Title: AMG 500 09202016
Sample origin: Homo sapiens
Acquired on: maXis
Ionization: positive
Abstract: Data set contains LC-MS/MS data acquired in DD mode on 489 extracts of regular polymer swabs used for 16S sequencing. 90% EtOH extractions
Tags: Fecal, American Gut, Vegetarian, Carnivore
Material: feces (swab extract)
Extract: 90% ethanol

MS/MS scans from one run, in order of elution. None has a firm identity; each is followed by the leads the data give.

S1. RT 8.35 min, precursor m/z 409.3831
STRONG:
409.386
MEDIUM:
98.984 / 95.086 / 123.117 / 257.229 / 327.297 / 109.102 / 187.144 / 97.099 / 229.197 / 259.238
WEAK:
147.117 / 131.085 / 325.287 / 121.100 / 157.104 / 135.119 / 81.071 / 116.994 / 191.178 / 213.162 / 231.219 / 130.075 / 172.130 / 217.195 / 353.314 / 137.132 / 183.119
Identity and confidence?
Fragments with one fitting formula: 147.117 C11H15+, 137.132 C10H17+, 131.085 C10H11+, 123.117 C9H15+, 95.086 C7H11+, 81.071 C6H9+. Formula: undetermined. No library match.

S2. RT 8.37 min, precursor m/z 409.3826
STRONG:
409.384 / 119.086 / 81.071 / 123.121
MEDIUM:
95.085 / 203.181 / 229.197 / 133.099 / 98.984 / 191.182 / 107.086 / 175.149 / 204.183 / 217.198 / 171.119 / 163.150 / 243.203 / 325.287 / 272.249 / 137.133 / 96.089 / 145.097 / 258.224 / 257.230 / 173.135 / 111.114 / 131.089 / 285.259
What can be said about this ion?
Ion formula C30H49+; adduct and structure open.

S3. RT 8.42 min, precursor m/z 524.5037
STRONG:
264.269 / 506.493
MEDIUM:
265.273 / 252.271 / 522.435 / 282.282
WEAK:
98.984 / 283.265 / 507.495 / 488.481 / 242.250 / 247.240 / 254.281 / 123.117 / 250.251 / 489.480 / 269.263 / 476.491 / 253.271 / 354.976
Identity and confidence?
Tentatively the lipid Cer 33:1;O2 (C33H65NO3, [M+H]+).
Fragment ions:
- 264.269 C18H34N+
- 488.481 C33H62NO+ (2 H2O lost)
- 506.493 C33H64NO2+ (H2O lost)

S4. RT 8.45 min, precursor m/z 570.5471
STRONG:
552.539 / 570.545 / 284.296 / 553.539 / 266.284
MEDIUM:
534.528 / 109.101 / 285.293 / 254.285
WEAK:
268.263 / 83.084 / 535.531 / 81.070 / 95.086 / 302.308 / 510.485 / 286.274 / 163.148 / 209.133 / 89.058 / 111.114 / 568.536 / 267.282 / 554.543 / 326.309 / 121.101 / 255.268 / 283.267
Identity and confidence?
Ion formula C35H72NO4+; adduct and structure open. Likely class: Sphingolipids.
Fragment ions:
- 81.070 C6H9+
- 95.086 C7H11+
- 109.101 C8H13+
- 163.148 C12H19+
- 254.285 C17H36N+
- 266.284 C18H36N+
- 268.263 C17H34NO+
- 284.296 C18H38NO+
- 286.274 C17H36NO2+
- 510.485 C32H64NO3+ (C3H8O lost)
- 570.545 precursor

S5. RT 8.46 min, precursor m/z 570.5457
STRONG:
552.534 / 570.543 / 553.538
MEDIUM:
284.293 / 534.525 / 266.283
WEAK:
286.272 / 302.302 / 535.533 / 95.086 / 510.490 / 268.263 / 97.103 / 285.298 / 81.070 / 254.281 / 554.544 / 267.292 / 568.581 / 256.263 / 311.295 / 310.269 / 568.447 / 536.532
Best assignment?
Tentatively the lipid Cer 35:0;O3 (C35H71NO4, [M+H]+).
Fragment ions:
- 95.086 C7H11+
- 266.283 C18H36N+
- 268.263 C17H34NO+
- 284.293 C18H38NO+
- 286.272 C17H36NO2+
- 510.490 C32H64NO3+ (C3H8O lost)
- 534.525 C35H68NO2+ (2 H2O lost)
- 552.534 C35H70NO3+ (H2O lost)
- 570.543 precursor

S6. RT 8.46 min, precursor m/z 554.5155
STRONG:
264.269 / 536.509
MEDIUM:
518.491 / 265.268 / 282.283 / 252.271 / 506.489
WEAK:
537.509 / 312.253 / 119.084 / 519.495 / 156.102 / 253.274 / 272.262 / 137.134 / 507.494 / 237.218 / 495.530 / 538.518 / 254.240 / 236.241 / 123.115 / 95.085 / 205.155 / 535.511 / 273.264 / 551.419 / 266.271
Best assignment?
Ion C34H68NO4+, likely [M+H]+ of C34H67NO4; structure open. Likely class: Sphingolipids. A better scan would help confirm this.
Fragment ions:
- 95.085 C7H11+
- 119.084 C9H11+
- 156.102 C8H14NO2+
- 264.269 C18H34N+
- 312.253 C18H34NO3+
- 506.489 C33H64NO2+ (CH4O2 lost)
- 518.491 C34H64NO2+ (2 H2O lost)

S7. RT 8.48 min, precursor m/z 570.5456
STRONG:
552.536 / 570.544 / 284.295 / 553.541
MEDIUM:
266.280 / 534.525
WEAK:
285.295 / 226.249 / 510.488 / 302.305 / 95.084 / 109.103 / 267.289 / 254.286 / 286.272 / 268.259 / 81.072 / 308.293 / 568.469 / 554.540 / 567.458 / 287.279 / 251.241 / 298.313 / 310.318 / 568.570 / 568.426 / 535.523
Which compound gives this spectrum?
Tentatively the lipid Cer 35:0;O3 (C35H71NO4, [M+H]+).
Fragment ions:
- 284.295 C18H38NO+
- 286.272 C17H36NO2+
- 302.305 C18H40NO2+
- 308.293 C20H38NO+
- 510.488 C32H64NO3+ (C3H8O lost)
- 534.525 C35H68NO2+ (2 H2O lost)
- 552.536 C35H70NO3+ (H2O lost)
- 570.544 precursor

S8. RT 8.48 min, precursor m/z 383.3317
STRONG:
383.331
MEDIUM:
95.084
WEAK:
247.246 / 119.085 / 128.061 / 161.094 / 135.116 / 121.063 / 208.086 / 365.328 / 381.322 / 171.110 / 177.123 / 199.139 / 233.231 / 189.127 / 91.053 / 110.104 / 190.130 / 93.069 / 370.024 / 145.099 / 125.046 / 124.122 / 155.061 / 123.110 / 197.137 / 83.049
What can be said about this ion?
Ion formula C27H43O+; adduct and structure open. A better scan would help confirm this.

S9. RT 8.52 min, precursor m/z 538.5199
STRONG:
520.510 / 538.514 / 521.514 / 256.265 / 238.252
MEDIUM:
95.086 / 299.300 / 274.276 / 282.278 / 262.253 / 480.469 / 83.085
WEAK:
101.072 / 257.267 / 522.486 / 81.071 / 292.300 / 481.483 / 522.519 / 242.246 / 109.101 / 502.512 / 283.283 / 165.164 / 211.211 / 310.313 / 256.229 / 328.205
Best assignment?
Tentatively the lipid Cer 34:1;O2 (C34H67NO3, [M+H]+).
Fragment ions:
- 83.085 C6H11+
- 95.086 C7H11+
- 109.101 C8H13+
- 165.164 C12H21+
- 238.252 C16H32N+
- 256.265 C16H34NO+
- 262.253 C18H32N+
- 282.278 C18H36NO+
- 292.300 C20H38N+
- 520.510 C34H66NO2+ (H2O lost)
- 522.486 C33H64NO3+ (CH4 lost)
- 538.514 precursor

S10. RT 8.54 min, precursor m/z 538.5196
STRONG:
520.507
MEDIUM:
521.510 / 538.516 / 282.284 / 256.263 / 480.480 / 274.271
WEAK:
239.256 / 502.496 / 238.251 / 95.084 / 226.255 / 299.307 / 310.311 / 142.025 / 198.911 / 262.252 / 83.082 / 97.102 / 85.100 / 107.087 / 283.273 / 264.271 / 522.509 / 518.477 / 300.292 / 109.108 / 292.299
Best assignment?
Ion C34H68NO3+, likely [M+H]+ of C34H67NO3; structure open.
Fragment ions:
- 85.100 C6H13+
- 95.084 C7H11+
- 97.102 C7H13+
- 238.251 C16H32N+
- 256.263 C16H34NO+
- 262.252 C18H32N+
- 292.299 C20H38N+
- 310.311 C20H40NO+
- 502.496 C34H64NO+ (2 H2O lost)
- 520.507 C34H66NO2+ (H2O lost)
- 538.516 precursor

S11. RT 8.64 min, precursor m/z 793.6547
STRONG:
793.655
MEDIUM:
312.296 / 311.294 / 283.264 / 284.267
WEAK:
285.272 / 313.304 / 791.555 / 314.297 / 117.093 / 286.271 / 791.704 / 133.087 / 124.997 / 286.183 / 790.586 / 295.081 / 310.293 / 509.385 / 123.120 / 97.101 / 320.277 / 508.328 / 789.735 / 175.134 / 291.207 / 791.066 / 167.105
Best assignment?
Ion formula probably C46H90NaO8+. This ion alone may not settle the call.

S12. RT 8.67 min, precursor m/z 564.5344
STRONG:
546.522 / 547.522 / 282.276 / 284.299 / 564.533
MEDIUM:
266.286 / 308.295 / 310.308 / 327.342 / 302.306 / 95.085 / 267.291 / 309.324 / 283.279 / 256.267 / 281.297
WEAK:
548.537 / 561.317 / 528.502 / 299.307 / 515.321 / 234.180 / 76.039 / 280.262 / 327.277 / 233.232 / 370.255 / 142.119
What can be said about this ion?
Ion formula C36H70NO3+; adduct and structure open. A better scan would help confirm this.

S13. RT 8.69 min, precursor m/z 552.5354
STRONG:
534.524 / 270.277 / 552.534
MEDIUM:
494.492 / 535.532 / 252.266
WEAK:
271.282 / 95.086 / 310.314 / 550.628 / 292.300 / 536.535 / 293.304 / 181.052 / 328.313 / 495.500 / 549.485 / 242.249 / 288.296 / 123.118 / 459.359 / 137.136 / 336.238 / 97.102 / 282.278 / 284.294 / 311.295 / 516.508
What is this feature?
Ion C35H70NO3+, likely [M+H]+ of C35H69NO3; structure open. A better scan would help confirm this.
Fragment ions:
- 95.086 C7H11+
- 97.102 C7H13+
- 123.118 C9H15+
- 282.278 C18H36NO+
- 292.300 C20H38N+
- 494.492 C32H64NO2+ (C3H6O lost)
- 534.524 C35H68NO2+ (H2O lost)
- 552.534 precursor

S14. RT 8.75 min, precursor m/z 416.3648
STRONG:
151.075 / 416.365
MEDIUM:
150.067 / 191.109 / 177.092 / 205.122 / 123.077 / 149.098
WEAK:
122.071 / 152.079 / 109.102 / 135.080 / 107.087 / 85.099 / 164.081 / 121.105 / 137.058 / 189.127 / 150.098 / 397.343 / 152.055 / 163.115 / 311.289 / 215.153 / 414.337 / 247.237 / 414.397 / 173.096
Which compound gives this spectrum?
Fragments with one fitting formula: 109.102 C8H13+. Tentative formulas, best first: C24H51NO2P+ (score 0.12, explains 45%). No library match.

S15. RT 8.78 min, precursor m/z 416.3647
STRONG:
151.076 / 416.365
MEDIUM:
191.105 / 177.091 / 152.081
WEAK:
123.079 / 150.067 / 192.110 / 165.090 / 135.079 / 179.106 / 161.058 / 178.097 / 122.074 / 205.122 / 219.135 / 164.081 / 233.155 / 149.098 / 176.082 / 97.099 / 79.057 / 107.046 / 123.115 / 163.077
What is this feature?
Tentative formulas, best first: C24H51NO2P+ (score 0.09, explains 60%). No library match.

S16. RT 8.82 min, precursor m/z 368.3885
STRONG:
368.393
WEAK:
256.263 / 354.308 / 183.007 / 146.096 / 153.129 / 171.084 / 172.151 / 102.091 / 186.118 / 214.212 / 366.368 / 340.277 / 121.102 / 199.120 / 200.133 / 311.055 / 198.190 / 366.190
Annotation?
Fragments with one fitting formula: 146.096 C10H12N+, 121.102 C9H13+. Formula: undetermined. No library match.

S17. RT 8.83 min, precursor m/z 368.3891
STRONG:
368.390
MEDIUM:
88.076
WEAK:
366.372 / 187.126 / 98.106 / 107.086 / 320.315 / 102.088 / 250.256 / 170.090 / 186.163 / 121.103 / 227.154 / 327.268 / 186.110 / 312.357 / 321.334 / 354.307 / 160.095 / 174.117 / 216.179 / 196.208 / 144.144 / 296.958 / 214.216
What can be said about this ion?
Ion formula probably C24H50NO+.

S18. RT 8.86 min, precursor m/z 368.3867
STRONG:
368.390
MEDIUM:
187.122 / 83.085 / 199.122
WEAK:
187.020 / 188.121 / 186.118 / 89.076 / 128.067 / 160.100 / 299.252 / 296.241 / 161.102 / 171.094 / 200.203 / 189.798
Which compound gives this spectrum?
Ion formula probably C24H50NO+. A better scan would help confirm this.

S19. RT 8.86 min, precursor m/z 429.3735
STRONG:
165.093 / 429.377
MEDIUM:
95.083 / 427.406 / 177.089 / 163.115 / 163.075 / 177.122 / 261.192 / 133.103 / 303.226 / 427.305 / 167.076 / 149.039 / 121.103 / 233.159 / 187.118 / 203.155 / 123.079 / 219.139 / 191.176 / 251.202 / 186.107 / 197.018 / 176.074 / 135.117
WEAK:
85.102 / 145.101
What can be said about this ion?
Fragments with one fitting formula: 145.101 C11H13+, 135.117 C10H15+, 85.102 C6H13+. Formula: undetermined. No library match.
